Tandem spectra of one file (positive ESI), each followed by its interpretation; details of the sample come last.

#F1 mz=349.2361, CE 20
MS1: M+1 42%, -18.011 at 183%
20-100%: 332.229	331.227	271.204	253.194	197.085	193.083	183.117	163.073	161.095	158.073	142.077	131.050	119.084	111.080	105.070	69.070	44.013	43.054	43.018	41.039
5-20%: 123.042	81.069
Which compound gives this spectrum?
Composition C21H33O4+; not identified further. Retention time: 513 s.

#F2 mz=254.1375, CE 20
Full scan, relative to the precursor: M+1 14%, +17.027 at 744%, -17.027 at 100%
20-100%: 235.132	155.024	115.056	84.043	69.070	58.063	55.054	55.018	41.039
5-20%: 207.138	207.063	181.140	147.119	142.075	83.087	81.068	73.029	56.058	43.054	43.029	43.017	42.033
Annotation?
Composition C13H20NO4+; not identified further. Retention time: 510 s.

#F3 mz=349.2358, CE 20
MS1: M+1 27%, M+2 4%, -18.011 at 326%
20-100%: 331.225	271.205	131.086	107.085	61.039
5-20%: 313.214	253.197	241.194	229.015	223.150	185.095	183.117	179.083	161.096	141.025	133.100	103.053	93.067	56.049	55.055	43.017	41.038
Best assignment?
Tentatively Alfadolone, CC12CC(=O)C3C(CCC4CC(O)CCC43C)C1CCC2C(=O)CO or a related isomer (C21H32O4, [M+H]+). Retention time: 509 s.
Peak formulas, by exact mass: 331.225: C21H31O3+ loss of H2O; 313.214: C21H29O2+ loss of 2 H2O; 271.205: C19H27O+ loss of C2H6O3; 241.194: C18H25+ loss of C3H8O4; 185.095: C13H13O+ loss of C8H20O3; 183.117: C14H15+ loss of C7H18O4; 161.096: C11H13O+ loss of C10H20O3; 133.100: C10H13+; 131.086: C10H11+; 107.085: C8H11+; 103.053: C8H7+; 55.055: C4H7+; 43.017: C2H3O+; 41.038: C3H5+
Candidates for C21H32O4 [M+H]+, with the chance of each: Alfadolone, CC12CC(=O)C3C(CCC4CC(O)CCC43C)C1CCC2C(=O)CO 45%; CC(=O)C1(O)CCC2C3CCC4CC(O)CCC4(C)C3C(=O)CC21C 25%; COC(=O)C1(C)CCCC2(C)C3CCC(O)(C(C)C)C(=O)C3=CCC12 9%; COC(=O)C1(C)CCCC2(C)C1CCC13CCC(CC12)C(CO)C3=O 4%; other 17%

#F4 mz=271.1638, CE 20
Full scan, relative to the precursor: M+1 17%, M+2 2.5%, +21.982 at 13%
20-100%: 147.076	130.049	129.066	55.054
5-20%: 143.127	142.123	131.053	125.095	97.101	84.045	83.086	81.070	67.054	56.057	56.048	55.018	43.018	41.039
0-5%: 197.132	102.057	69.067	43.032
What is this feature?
Tentatively the lipid FA 8:1 amide of glutamine (C13H22N2O4, [M+H]+). Retention time: 509 s.
Peak formulas, by exact mass: 147.076: C5H11N2O3+ loss of C8H12O; 142.123: C8H16NO+ loss of C5H7NO3; 130.049: C5H8NO3+ loss of C8H15NO; 129.066: C5H9N2O2+ loss of C8H14O2; 125.095: C8H13O+ loss of C5H10N2O3; 97.101: C7H13+ loss of C6H10N2O4; 84.045: C4H6NO+ loss of C9H17NO3; 81.070: C6H9+ loss of C7H14N2O4; 67.054: C5H7+; 55.054: C4H7+; 55.018: C3H3O+; 43.018: C2H3O+

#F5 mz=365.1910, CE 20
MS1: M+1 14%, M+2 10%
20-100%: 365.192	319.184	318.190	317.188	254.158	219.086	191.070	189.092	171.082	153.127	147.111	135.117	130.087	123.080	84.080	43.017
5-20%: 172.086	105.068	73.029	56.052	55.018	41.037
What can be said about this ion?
Likely formula C16H32N2O3S2 ([M+H]+, ion C16H33N2O3S2+). A better scan would help confirm this. Retention time: 509 s.
Peak formulas, by exact mass: 365.192: precursor; 317.188: C15H29N2O3S+ loss of CH4S; 219.086: C10H19OS2+ loss of C6H14N2O2; 191.070: C11H11O3+ loss of C5H22N2S2; 153.127: C10H17O+; 135.117: C10H15+; 123.080: C8H11O+; 84.080: C5H10N+; 73.029: C3H5O2+; 55.018: C3H3O+; 43.017: C2H3O+
Candidates for C16H32N2O3S2 [M+H]+, with the chance of each: CSCCC(CCCCC(=O)NCCCCC(N)C(=O)O)SC (in silico) 13%; other 87%

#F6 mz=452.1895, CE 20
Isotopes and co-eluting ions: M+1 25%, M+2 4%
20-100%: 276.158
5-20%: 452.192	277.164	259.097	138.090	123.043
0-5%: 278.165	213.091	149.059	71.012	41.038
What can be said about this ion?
Likely formula C22H29NO9 ([M+H]+, ion C22H30NO9+). Class: Organooxygen compounds. Retention time: 511 s.
Peak formulas, by exact mass: 452.192: precursor; 276.158: C16H22NO3+ loss of C6H8O6; 138.090: C8H12NO+; 123.043: C7H7O2+; 71.012: C3H3O2+
Candidates for C22H29NO9 [M+H]+, with the chance of each: O=C(O)C1OC(Oc2cc(CCC=CC(=O)N3CCCCC3)ccc2O)C(O)C(O)C1O (in silico) 8%; O=C(O)C1OC(Oc2ccc(CCC=CC(=O)N3CCCCC3)cc2O)C(O)C(O)C1O (in silico) 3%; other 89%

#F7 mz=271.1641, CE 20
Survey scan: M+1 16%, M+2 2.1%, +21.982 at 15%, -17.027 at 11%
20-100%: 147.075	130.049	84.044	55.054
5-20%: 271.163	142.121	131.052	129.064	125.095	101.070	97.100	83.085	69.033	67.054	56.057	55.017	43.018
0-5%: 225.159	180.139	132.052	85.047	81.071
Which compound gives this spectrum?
Tentatively the lipid FA 8:1 amide of glutamine (C13H22N2O4, [M+H]+). Retention time: 510 s.
Peak formulas, by exact mass: 271.163: precursor; 225.159: C12H21N2O2+ loss of CH2O2; 147.075: C5H11N2O3+ loss of C8H12O; 130.049: C5H8NO3+ loss of C8H15NO; 125.095: C8H13O+ loss of C5H10N2O3; 101.070: C4H9N2O+ loss of C9H14O3; 84.044: C4H6NO+ loss of C9H17NO3; 83.085: C6H11+ loss of C7H12N2O4; 69.033: C4H5O+; 67.054: C5H7+; 55.054: C4H7+; 55.017: C3H3O+; 43.018: C2H3O+

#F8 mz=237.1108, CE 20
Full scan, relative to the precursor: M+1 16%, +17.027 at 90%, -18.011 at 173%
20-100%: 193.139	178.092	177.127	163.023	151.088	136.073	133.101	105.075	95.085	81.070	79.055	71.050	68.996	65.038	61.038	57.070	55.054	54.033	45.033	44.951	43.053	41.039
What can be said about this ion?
Ion formula probably C13H17O4+. Retention time: 511 s.
Peak formulas, by exact mass: 133.101: C10H13+ loss of C3H4O4; 95.085: C7H11+ loss of C6H6O4; 81.070: C6H9+ loss of C7H8O4; 68.996: C3HO2+ loss of C10H16O2; 65.038: C5H5+ loss of C8H12O4; 57.070: C4H9+ loss of C9H8O4; 55.054: C4H7+ loss of C9H10O4; 45.033: C2H5O+ loss of C11H12O3; 41.039: C3H5+ loss of C10H12O4

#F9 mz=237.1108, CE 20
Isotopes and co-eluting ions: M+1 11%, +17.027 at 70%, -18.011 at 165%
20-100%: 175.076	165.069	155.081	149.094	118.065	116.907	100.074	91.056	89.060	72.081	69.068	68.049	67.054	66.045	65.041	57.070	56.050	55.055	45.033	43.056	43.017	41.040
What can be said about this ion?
Ion formula probably C13H17O4+. Retention time: 511 s.

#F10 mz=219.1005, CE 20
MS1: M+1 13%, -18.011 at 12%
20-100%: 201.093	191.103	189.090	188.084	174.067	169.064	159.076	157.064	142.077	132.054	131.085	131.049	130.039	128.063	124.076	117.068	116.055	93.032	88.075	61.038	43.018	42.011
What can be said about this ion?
Composition C13H15O3+; not identified further. Retention time: 510 s.

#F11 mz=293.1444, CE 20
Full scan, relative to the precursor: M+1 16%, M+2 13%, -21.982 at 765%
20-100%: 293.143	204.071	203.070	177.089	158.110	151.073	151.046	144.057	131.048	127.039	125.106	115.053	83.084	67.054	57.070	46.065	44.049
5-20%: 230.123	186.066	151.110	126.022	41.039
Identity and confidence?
By mass alone: 67.054 C5H7+, 57.070 C4H9+, 46.065 C2H8N+, 44.049 C2H6N+, 41.039 C3H5+. Retention time: 509 s.

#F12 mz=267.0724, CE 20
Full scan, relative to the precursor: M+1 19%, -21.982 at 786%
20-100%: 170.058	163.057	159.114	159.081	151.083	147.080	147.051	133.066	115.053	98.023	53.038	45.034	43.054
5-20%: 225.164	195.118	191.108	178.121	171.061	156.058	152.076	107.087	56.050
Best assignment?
Composition C13H12N2NaO3+; not identified further. Another ion of the same compound would help confirm this. Retention time: 510 s.

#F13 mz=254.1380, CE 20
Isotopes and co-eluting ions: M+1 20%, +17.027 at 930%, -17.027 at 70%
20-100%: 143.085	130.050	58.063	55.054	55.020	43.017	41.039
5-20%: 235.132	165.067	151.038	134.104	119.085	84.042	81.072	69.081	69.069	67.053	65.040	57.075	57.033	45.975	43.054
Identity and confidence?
Ion formula probably C13H20NO4+. Retention time: 510 s.
Peak formulas, by exact mass: 151.038: C8H7O3+ loss of C5H13NO; 143.085: C11H11+ loss of C2H9NO4; 130.050: C5H8NO3+ loss of C8H12O; 119.085: C9H11+ loss of C4H9NO4; 69.069: C5H9+ loss of C8H11NO4; 57.033: C3H5O+ loss of C10H15NO3; 55.054: C4H7+ loss of C9H13NO4; 43.054: C3H7+; 43.017: C2H3O+; 41.039: C3H5+

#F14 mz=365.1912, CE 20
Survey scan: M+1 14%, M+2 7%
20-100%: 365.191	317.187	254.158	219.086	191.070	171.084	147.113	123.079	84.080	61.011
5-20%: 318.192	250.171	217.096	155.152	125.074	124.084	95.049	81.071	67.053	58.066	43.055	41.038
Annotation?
Likely formula C16H32N2O3S2 ([M+H]+, ion C16H33N2O3S2+). A better scan would help confirm this. Retention time: 510 s.
Peak formulas, by exact mass: 365.191: precursor; 317.187: C15H29N2O3S+ loss of CH4S; 219.086: C10H19OS2+ loss of C6H14N2O2; 191.070: C11H11O3+ loss of C5H22N2S2; 171.084: C9H15OS+ loss of C7H18N2O2S; 147.113: C6H15N2O2+; 123.079: C8H11O+; 95.049: C6H7O+; 84.080: C5H10N+; 61.011: C2H5S+; 43.055: C3H7+; 41.038: C3H5+
Candidates for C16H32N2O3S2 [M+H]+, with the chance of each: CSCCC(CCCCC(=O)NCCCCC(N)C(=O)O)SC (in silico) 13%; other 87%

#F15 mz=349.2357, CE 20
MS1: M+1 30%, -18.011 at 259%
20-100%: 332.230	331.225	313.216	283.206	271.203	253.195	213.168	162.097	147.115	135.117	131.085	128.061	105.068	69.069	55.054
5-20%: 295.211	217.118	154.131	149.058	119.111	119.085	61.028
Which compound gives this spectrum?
Composition C21H33O4+; not identified further. Retention time: 509 s.

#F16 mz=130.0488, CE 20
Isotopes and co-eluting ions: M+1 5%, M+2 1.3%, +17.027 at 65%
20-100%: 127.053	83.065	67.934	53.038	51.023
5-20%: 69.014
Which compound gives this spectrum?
Composition C5H8NO3+; not identified further. A better scan would help confirm this. Retention time: 509 s.
Peak formulas, by exact mass: 53.038: C4H5+ loss of CH3NO3; 51.023: C4H3+ loss of CH5NO3

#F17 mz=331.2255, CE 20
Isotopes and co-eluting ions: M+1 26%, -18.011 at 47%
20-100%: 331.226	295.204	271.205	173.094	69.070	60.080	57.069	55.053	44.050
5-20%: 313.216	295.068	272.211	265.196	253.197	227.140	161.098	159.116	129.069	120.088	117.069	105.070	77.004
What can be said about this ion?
Composition C21H31O3+; not identified further. Retention time: 511 s.

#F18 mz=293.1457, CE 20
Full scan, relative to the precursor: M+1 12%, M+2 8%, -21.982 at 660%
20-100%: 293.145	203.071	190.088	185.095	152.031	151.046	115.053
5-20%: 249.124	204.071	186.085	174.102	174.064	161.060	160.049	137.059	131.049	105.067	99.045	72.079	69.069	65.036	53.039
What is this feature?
Tentatively the lipid FA 8:1 amide of glutamine (C13H22N2O4, [M+Na]+). Another ion of the same compound would help confirm this. Retention time: 510 s.
Peak formulas, by exact mass: 293.145: precursor; 174.064: C9H11NaO2+•; 160.049: C8H9NaO2+•; 152.031: C5H7NNaO3+ loss of C8H15NO; 137.059: C8H9O2+ loss of C5H13N2NaO2; 131.049: C9H7O+ loss of C4H15N2NaO3; 115.053: C9H7+ loss of C4H15N2NaO4; 99.045: C5H7O2+ loss of C8H15N2NaO2; 69.069: C5H9+; 53.039: C4H5+

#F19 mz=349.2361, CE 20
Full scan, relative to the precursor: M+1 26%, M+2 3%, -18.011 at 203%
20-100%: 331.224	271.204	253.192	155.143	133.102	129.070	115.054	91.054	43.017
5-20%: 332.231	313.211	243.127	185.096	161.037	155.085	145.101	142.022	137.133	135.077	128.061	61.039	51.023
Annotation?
Composition C21H33O4+; not identified further. Retention time: 512 s.

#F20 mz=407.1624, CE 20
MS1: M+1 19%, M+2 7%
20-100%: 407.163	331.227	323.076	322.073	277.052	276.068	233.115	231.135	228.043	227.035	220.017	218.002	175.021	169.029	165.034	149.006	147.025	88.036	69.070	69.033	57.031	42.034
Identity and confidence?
By mass alone: 69.070 C5H9+, 69.033 C4H5O+, 42.034 C2H4N+. Retention time: 513 s.

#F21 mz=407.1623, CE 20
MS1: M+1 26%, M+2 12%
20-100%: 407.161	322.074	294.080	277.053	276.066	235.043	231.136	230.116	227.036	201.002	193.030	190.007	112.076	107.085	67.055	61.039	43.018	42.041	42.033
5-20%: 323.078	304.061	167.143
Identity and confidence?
By mass alone: 167.143 C11H19O+, 107.085 C8H11+, 67.055 C5H7+, 43.018 C2H3O+, 42.033 C2H4N+. Retention time: 512 s.

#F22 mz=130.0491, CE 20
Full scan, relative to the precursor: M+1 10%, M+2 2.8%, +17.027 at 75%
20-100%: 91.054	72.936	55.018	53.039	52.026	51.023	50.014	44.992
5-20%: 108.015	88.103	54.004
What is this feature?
Ion formula probably C5H8NO3+. May be an in-source fragment. Retention time: 509 s.
Peak formulas, by exact mass: 55.018: C3H3O+ loss of C2H5NO2; 53.039: C4H5+ loss of CH3NO3; 51.023: C4H3+ loss of CH5NO3; 50.014: C4H2+•

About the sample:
Sample origin: Homo sapiens
Instrument: Bruker TIMS tof MS
Material: urine
Extract: FASP residue (concentrate)
Run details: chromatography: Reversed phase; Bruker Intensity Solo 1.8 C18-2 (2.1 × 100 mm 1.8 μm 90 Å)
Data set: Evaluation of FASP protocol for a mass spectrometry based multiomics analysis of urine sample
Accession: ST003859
